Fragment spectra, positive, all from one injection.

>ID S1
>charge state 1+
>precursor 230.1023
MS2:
72.081/7.1 (C4H10N+ (C6H6O5 lost))
162.076/8.9 (C6H12NO4+ (C4H4O lost))
184.097/100.0 (C9H14NO3+ (CH2O2 lost))
202.078/41.9
203.085/6.6
230.103/91.4 (C10H16NO5+ (precursor))
ID: Ion C10H16NO5+, likely [M+H]+ of C10H15NO5; structure open. Class: Carboxylic acids and derivatives. Estimated probability 0.76. Eluted at 1.6 min.
Structure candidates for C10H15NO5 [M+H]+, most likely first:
- CC(C)C(C(=O)O)N1C(=O)CCC1C(=O)O (in silico) (0.16)
- CC(C)C(C(=O)O)N1CC(C(=O)O)CC1=O (0.05)
- not listed (0.79)

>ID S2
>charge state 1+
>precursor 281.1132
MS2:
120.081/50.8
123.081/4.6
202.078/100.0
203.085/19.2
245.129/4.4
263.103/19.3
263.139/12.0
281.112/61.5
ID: Ion C13H17N2O5+, likely [M+H]+ of C13H16N2O5; structure open. Eluted at 1.6 min.

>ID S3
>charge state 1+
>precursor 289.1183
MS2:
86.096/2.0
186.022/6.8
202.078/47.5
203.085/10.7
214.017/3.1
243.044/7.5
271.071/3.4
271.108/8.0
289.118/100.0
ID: Best ion formula, uncertain: C15H17N2O4+. This spectrum alone may not be enough to confirm it. Eluted at 1.6 min.

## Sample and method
Listed for the study as a whole: Synechococcus, environmental samples
MS platform: Orbitrap Exploris 480
Sample: method: Pos mode, MS2, Orbitrap Exploris 480, C18; material: DOM extract with high algal extract (45 ug)
Title: DOM Interlab Ring Trial LCMS - Lab 26
